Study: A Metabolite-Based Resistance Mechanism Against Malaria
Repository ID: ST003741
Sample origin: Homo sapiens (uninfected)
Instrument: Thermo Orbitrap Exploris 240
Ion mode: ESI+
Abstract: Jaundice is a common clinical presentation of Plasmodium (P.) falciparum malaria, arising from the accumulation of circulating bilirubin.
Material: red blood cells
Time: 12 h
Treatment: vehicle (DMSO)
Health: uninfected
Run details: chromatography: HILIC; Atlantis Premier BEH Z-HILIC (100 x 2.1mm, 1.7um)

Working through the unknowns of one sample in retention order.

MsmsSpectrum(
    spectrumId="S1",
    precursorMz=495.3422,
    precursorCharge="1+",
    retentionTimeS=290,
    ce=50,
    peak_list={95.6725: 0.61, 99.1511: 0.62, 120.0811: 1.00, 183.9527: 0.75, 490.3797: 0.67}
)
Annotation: Tentative composition C27H47N2O6+. This scan alone may not settle the call. Some main peaks are unassigned, so the spectrum may be mixed.

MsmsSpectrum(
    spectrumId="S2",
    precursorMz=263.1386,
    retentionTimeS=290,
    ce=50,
    peak_list={60.0807: (0.20, "C3H10N+"), 85.0282: (1.00, "C4H5O2+"), 86.0317: 0.36, 97.8916: 0.17, 130.0648: (0.21, "C9H8N+"), 130.8513: 0.17, 140.1521: 0.20, 158.0599: (0.41, "C10H8NO+")}
)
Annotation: Tentative composition C14H19N2O3+. This scan alone may not settle the call. The spectrum may be mixed.

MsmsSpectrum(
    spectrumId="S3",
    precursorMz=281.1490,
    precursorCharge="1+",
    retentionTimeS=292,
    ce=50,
    peak_list={60.0810: (0.61, "C3H10N+"), 85.0766: (0.19, "C4H9N2+"), 94.9191: 0.24, 95.0489: (0.19, "C6H7O+"), 130.0650: (0.94, "C9H8N+"), 158.0454: (0.21, "C6H8NO4+"), 158.0595: 1.00}
)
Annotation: Tentative composition C14H21N2O4+. Another ion of the same compound would help confirm this.

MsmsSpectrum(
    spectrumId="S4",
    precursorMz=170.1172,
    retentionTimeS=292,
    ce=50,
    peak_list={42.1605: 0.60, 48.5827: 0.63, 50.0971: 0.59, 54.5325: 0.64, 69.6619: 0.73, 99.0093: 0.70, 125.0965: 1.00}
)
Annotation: Composition C9H16NO2+; not identified further. This scan alone may not settle the call. Some main peaks are unassigned, so the spectrum may be mixed.

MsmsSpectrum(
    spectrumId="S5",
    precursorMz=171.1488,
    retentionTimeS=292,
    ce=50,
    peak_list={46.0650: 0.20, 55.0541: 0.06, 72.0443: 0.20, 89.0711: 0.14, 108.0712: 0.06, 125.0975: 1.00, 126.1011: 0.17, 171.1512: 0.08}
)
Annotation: Composition C9H19N2O+; not identified further. This scan alone may not settle the call. The spectrum may be mixed.

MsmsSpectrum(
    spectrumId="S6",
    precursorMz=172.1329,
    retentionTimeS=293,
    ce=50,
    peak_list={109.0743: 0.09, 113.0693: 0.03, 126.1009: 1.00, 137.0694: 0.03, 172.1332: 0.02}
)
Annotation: Composition C9H18NO2+; not identified further. This scan alone may not settle the call. Some main peaks are unassigned, so the spectrum may be mixed. The spectrum may be mixed.

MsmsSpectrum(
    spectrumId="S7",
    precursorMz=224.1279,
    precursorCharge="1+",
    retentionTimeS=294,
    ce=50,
    peak_list={60.0807: (1.00, "C3H10N+"), 70.1572: 0.45, 94.3279: 0.38, 123.0440: (0.69, "C7H7O2+"), 177.6615: 0.38, 208.5555: 0.42}
)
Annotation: Composition C12H18NO3+; not identified further.

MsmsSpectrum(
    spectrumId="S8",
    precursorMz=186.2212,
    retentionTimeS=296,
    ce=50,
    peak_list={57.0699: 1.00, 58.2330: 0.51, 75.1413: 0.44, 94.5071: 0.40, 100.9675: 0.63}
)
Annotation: Composition C12H28N+; not identified further. The spectrum may be mixed.

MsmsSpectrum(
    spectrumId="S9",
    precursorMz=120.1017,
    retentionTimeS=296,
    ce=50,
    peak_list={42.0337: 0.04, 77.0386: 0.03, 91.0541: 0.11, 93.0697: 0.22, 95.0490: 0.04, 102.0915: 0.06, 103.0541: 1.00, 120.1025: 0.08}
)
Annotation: Tentative composition C5H14NO2+. This scan alone may not settle the call. The spectrum may be mixed.

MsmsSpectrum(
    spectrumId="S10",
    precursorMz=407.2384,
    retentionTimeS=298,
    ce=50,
    peak_list={79.8819: 0.20, 85.0283: (1.00, "C4H5O2+"), 204.1232: (0.74, "C9H18NO4+"), 226.8940: 0.20}
)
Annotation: Tentative composition C18H35N2O8+. Another ion of the same compound would help confirm this.

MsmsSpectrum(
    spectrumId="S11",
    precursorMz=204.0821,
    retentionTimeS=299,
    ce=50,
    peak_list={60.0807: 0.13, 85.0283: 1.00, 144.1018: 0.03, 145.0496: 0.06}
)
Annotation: Not annotated. The spectrum may be mixed.

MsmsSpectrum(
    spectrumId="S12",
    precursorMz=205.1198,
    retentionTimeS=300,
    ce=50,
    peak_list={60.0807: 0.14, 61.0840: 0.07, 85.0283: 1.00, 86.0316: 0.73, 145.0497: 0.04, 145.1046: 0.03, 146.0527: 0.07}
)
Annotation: Fragments with one fitting formula: 85.0283 C4H5O2+, 60.0807 C3H10N+. The spectrum may be mixed.

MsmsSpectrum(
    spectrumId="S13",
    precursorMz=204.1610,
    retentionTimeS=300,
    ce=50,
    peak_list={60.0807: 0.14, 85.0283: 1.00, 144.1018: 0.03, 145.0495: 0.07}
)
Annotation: Fragments with one fitting formula: 60.0807 C3H10N+. The spectrum may be mixed.

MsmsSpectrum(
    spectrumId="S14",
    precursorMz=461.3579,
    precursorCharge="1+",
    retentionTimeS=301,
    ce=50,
    peak_list={86.0966: (1.00, "C5H12N+"), 92.6792: 0.27, 159.7329: 0.26, 295.9175: 0.29}
)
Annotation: Tentative composition C24H49N2O6+. This scan alone may not settle the call.

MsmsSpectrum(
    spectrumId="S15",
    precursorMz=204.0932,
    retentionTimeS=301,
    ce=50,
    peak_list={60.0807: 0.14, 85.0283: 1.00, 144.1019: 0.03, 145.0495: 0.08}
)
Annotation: Not annotated. The spectrum may be mixed.

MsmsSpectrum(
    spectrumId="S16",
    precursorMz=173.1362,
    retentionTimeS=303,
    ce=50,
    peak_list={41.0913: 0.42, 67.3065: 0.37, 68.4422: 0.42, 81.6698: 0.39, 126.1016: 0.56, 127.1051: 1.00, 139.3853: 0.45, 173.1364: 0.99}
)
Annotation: Composition C9H18NO2+; not identified further. What was isolated is the M+1 isotope of that ion. The spectrum may be mixed.

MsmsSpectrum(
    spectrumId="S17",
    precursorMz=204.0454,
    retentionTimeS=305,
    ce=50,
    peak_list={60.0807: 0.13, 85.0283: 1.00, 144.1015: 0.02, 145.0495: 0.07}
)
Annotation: Fragments with one fitting formula: 145.0495 C6H9O4+, 85.0283 C4H5O2+. The spectrum may be mixed.

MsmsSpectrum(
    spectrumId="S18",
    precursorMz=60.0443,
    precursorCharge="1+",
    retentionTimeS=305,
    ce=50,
    peak_list={42.0338: (0.01, "C2H4N+ loss of H2O"), 43.0178: (0.36, "C2H3O+ loss of NH3"), 60.0444: (1.00, "precursor")}
)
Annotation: Composition C2H6NO+; not identified further. Class: Carboximidic acids and derivatives.

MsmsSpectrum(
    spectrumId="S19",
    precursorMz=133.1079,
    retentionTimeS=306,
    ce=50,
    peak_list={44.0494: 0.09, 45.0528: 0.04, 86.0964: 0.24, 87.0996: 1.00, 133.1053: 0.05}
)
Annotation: Fragments with one fitting formula: 86.0964 C5H12N+, 44.0494 C2H6N+.
